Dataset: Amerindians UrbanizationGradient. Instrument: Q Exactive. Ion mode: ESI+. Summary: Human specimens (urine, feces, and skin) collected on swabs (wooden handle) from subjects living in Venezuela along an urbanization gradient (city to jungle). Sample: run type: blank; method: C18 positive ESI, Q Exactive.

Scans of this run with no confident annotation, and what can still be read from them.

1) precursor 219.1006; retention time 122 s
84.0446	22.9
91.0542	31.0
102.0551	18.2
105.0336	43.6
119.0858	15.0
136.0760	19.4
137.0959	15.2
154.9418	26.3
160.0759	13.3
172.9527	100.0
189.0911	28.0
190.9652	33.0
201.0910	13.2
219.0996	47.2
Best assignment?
The ion is C13H15O3+. This scan alone may not settle the call.

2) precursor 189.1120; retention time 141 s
55.0548	32.1 "C4H7+"
83.0855	33.6 "C6H11+"
88.9528	26.3
97.1012	83.0 "C7H13+ loss of C2H4O4"
100.0758	30.8
107.0855	31.2 "C8H11+ loss of CH6O4"
111.0442	22.3 "C6H7O2+ loss of C3H10O2"
125.0960	94.2 "C8H13O+ loss of CH2O2 + H2O"
129.0548	61.3 "C6H9O3+ loss of C3H8O"
129.0697	40.3
130.0652	100.0
148.0396	23.9
165.9817	19.5
189.1120	25.3 "C9H17O4+ (precursor)"
What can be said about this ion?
Ion C9H17O4+, likely [M+H]+ of C9H16O4; structure open. Estimated probability 0.98.
Ranked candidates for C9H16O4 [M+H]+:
  Azelaic acid, O=C(O)CCCCCCCC(=O)O 0.30
  other 0.70

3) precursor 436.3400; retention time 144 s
71.0859	14.2 "C5H11+"
77.1052	7.7
140.0680	16.7
149.0236	100.0 "C8H5O3+"
167.0338	9.6 "C8H7O4+"
279.0751	8.0
433.7410	8.1
What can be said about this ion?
Ion C26H46NO4+, likely [M+NH4]+ of C26H42O4; structure open. Class: Benzene and substituted derivatives. Estimated probability 0.91.
Ranked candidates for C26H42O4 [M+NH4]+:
  Dinonyl phthalate, CCCCCCCCCOC(=O)c1ccccc1C(=O)OCCCCCCCCC 0.11
  Octyl decyl phthalate, CCCCCCCCCCOC(=O)c1ccccc1C(=O)OCCCCCCCC 0.05
  1-O-heptyl 2-O-undecyl benzene-1,2-dicarboxylate, CCCCCCCCCCCOC(=O)c1ccccc1C(=O)OCCCCCCC 0.04
  bis(2-ethylheptyl) benzene-1,2-dicarboxylate, CCCCCC(CC)COC(=O)c1ccccc1C(=O)OCC(CC)CCCCC 0.03
  other 0.77

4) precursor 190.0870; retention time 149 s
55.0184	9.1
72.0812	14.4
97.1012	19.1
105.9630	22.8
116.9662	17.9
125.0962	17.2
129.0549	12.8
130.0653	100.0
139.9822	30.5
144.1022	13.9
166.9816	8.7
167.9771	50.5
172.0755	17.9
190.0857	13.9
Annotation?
Tentative composition C11H12NO2+. Some main peaks are unassigned, so the spectrum may be mixed.

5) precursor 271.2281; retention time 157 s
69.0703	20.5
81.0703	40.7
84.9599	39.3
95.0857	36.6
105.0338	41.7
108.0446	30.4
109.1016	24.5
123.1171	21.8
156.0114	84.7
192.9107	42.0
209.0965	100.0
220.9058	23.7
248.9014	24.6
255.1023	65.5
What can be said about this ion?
By mass alone: 123.1171 C9H15+, 109.1016 C8H13+, 95.0857 C7H11+, 81.0703 C6H9+, 69.0703 C5H9+. Formula: undetermined. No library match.

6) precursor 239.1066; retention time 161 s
57.0705	6.1 "C4H9+"
89.0598	42.3
95.0856	10.4
105.0337	7.6 "C7H5O+"
123.0806	6.5 "C8H11O+"
133.0856	16.1
134.0963	25.0
165.0703	17.2 "C13H9+ loss of C3H6O2"
166.0778	15.7 "C13H10+•"
178.0779	27.6 "C14H10+•"
179.1077	6.0
193.1013	100.0 "C15H13+ loss of CH2O2"
197.1297	7.2
239.1067	63.7 "C16H15O2+ (precursor)"
Annotation?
Ion C16H15O2+, likely [M+H]+ of C16H14O2; structure open. Estimated probability 0.76.
Ranked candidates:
  Cicloprofen, CC(C(=O)O)c1ccc2c(c1)Cc1ccccc1-2 as [M+H]+ 0.13
  2-[4-[hydroxy(phenyl)methyl]phenyl]propanoic acid, CC(C(=O)O)c1ccc(C(O)c2ccccc2)cc1 as [M+H-H2O]+ 0.05
  other 0.82

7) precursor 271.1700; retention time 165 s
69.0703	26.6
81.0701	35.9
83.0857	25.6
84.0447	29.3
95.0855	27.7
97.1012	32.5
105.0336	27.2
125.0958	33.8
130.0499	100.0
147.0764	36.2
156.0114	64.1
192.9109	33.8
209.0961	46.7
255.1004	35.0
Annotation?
The ion is C18H23O2+. This scan alone may not settle the call. Some main peaks are unassigned, so the spectrum may be mixed.

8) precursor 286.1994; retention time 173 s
60.0815	7.1 "C3H10N+"
81.0700	8.4 "C6H9+"
83.0858	6.5 "C6H11+"
84.9600	7.7
85.0286	100.0 "C4H5O2+"
95.0855	8.4 "C7H11+"
109.1016	6.6 "C8H13+"
125.0967	6.0 "C8H13O+"
149.0970	5.9 "C10H13O+"
184.1698	7.0 "C11H22NO+"
222.8994	8.2
227.1280	9.0 "C12H19O4+ loss of C3H9N"
240.9103	31.1
286.2020	38.5 "C15H28NO4+ (precursor)"
Best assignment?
Tentative composition C15H28NO4+. Class: Fatty Acyls. Estimated probability 0.87.

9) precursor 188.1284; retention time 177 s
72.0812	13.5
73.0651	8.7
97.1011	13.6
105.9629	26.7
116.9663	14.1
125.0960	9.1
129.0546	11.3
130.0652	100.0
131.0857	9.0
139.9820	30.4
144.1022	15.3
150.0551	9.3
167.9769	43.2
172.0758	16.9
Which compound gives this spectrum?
Tentative composition C9H18NO3+. Some main peaks are unassigned, so the spectrum may be mixed.

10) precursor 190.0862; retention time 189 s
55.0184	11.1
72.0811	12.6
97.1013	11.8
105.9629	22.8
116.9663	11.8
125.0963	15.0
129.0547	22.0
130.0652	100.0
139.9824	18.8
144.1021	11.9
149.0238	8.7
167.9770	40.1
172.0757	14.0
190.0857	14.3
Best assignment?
Ion C11H12NO2+, likely [M+H]+ of C11H11NO2; structure open. Some main peaks are unassigned, so the spectrum may be mixed.

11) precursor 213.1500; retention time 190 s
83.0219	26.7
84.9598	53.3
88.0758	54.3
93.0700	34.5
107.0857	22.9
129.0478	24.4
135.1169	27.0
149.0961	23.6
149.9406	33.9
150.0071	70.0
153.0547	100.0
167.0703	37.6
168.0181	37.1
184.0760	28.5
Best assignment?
By mass alone: 135.1169 C10H15+, 107.0857 C8H11+, 93.0700 C7H9+. Formula: undetermined. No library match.

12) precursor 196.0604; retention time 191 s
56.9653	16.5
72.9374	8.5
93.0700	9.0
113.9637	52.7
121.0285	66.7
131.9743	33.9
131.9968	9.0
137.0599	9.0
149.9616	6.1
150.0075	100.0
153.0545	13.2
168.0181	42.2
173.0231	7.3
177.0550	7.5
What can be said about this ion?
Tentative composition C9H10NO4+. The call may need more than this one scan. Some main peaks are unassigned, so the spectrum may be mixed.

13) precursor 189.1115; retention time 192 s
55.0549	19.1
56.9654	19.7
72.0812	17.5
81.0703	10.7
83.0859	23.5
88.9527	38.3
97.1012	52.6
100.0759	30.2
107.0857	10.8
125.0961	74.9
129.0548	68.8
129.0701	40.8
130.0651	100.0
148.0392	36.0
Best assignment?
Ion C9H17O4+, likely [M+H]+ of C9H16O4; structure open. Some main peaks are unassigned, so the spectrum may be mixed.

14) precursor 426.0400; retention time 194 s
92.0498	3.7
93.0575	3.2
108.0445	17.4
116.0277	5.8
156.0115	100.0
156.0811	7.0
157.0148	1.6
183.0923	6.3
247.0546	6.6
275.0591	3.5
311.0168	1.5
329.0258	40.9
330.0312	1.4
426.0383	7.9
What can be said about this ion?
By mass alone: 156.0811 C11H10N+, 108.0445 C6H6NO+. Formula: undetermined. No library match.

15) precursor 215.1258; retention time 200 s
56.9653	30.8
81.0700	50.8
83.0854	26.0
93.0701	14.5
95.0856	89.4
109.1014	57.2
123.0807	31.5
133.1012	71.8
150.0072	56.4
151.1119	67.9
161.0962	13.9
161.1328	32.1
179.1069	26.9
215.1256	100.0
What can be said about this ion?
Tentative composition C9H20NaO4+. The call may need more than this one scan.

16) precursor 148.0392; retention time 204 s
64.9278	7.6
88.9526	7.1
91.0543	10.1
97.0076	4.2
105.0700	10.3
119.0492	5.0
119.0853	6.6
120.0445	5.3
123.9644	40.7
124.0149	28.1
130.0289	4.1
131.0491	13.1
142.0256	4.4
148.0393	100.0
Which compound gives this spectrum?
Tentative composition C8H6NO2+. The call may need more than this one scan.

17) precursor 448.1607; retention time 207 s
85.0286	1.9
105.0336	19.1 "C7H5O+"
131.0340	1.0
177.0551	3.6
209.0963	96.9 "C15H13O+"
210.1002	6.4
237.0913	1.6
255.1017	100.0 "C16H15O3+"
256.1056	8.6
Identity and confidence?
Likely Ketoprofen glucuronide, CC(C(=O)OC1OC(C(=O)O)C(O)C(O)C1O)c1cccc(C(=O)c2ccccc2)c1 or a close isomer (C22H22O9, [M+NH4]+). Class: Benzene and substituted derivatives. Estimated probability 0.75.
Ranked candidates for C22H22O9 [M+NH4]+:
  Ketoprofen glucuronide, CC(C(=O)OC1OC(C(=O)O)C(O)C(O)C1O)c1cccc(C(=O)c2ccccc2)c1 0.75
  CC(C(=O)OC1C(O)OC(C(=O)O)C(O)C1O)c1cccc(C(=O)c2ccccc2)c1 0.05
  other 0.20

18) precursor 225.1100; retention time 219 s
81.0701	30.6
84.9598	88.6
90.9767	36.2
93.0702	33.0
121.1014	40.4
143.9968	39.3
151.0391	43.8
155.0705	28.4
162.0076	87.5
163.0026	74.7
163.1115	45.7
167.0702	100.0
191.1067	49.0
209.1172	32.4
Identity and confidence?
Tentative composition C10H18NaO4+. The call may need more than this one scan. Some main peaks are unassigned, so the spectrum may be mixed.

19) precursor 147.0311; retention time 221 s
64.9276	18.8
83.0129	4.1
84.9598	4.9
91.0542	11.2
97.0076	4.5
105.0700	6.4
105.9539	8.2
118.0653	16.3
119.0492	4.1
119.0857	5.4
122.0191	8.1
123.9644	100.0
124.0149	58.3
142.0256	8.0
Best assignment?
Formula: undetermined. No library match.

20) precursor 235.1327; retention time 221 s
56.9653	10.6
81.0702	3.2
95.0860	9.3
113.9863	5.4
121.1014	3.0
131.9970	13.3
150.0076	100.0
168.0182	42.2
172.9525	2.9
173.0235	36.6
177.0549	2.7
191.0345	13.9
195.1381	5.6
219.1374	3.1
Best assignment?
The ion is C14H19O3+. This scan alone may not settle the call. Some main peaks are unassigned, so the spectrum may be mixed.

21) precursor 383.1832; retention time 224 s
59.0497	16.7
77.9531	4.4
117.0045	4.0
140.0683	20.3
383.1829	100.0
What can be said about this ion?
Tentative composition C18H32KO6+. This ion alone may not settle the call.

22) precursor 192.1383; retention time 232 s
56.9654	6.4
91.0543	5.4 "C7H7+"
105.0337	19.2 "C7H5O+ loss of C5H13N"
107.9598	5.1
119.0492	100.0 "C8H7O+ loss of C4H11N"
128.0193	11.6
128.1071	28.4 "C7H14NO+ loss of C5H4"
133.0648	19.9 "C9H9O+ loss of C3H9N"
133.1011	7.7 "C10H13+ loss of C2H5NO"
146.0602	59.4
150.0073	7.0
163.1119	10.2 "C11H15O+ loss of CH3N"
173.0234	5.3
192.1383	87.9 "C12H18NO+ (precursor)"
Annotation?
Ion C12H18NO+, likely [M+H]+ of C12H17NO; structure open. Estimated probability 0.77.

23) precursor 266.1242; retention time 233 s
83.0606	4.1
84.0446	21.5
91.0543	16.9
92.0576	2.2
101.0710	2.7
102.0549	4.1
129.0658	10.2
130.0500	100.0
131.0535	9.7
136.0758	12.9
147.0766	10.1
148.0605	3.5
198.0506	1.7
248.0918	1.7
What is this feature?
By mass alone: 147.0766 C5H11N2O3+, 130.0500 C5H8NO3+, 129.0658 C5H9N2O2+, 84.0446 C4H6NO+. Possible markers: 84.0446 (glutamate or glutamine fragment). Candidate ion formulas, none certain: C11H16N5O3+ (82% of fragment height). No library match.

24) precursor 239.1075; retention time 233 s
89.0599	36.3
91.0543	7.5 "C7H7+"
95.0856	8.0
105.0336	10.7 "C7H5O+"
133.0862	13.0
134.0965	7.5
150.0075	4.1
165.0698	17.2 "C13H9+ loss of C3H6O2"
166.0778	18.9 "C13H10+•"
178.0782	22.1 "C14H10+•"
193.1014	100.0 "C15H13+ loss of CH2O2"
194.1049	4.1
221.0962	7.8 "C16H13O+ loss of H2O"
239.1073	60.6 "C16H15O2+ (precursor)"
Identity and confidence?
Ion C16H15O2+, likely [M+H]+ of C16H14O2; structure open. Estimated probability 0.76.
Ranked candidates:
  Cicloprofen, CC(C(=O)O)c1ccc2c(c1)Cc1ccccc1-2 as [M+H]+ 0.13
  2-[4-[hydroxy(phenyl)methyl]phenyl]propanoic acid, CC(C(=O)O)c1ccc(C(O)c2ccccc2)cc1 as [M+H-H2O]+ 0.05
  other 0.82

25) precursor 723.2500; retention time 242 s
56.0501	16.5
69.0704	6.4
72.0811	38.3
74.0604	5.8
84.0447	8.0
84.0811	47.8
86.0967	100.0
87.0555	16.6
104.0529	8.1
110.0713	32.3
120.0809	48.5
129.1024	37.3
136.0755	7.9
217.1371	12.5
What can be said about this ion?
By mass alone: 129.1024 C6H13N2O+, 120.0809 C8H10N+, 110.0713 C5H8N3+, 87.0555 C3H7N2O+, 86.0967 C5H12N+, 84.0811 C5H10N+, 84.0447 C4H6NO+, 74.0604 C3H8NO+, 72.0811 C4H10N+, 69.0704 C5H9+, 56.0501 C3H6N+. Possible markers: 120.0809 (phenylalanine immonium), 110.0713 (histidine immonium), 86.0967 (leucine or isoleucine immonium). Formula: undetermined. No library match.

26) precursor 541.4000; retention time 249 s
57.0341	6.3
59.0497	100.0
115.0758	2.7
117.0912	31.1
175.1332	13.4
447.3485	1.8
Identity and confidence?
By mass alone: 117.0912 C6H13O2+, 59.0497 C3H7O+, 57.0341 C3H5O+. Formula: undetermined. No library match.

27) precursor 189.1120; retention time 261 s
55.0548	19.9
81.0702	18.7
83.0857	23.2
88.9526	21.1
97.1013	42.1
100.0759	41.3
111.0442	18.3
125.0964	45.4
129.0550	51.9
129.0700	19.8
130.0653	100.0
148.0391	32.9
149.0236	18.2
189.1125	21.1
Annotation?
Ion C9H17O4+, likely [M+H]+ of C9H16O4; structure open. Some main peaks are unassigned, so the spectrum may be mixed.

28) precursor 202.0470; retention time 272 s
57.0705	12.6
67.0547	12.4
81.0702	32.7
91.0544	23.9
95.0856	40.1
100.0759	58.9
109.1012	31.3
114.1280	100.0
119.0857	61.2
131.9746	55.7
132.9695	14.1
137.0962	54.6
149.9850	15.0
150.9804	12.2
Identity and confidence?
By mass alone: 91.0544 C7H7+, 67.0547 C5H7+. Possible markers: 91.0544 (benzyl or tropylium). Formula: undetermined. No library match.

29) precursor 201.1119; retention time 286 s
76.0395	45.8
81.0700	32.7 "C6H9+"
91.0545	29.3 "C7H7+"
95.0858	59.9 "C7H11+"
100.0757	25.0
109.1012	28.1 "C8H13+ loss of C2H4O4"
114.1278	25.4
115.9794	31.0
119.0858	81.8 "C9H11+ loss of CH6O4"
128.9509	31.4
131.9744	83.3
137.0963	100.0 "C9H13O+ loss of CH2O2 + H2O"
149.9851	55.1
165.0914	39.2 "C10H13O2+ loss of 2 H2O"
Which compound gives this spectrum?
Ion C10H17O4+, likely [M+H]+ of C10H16O4; structure open. Estimated probability 0.77.
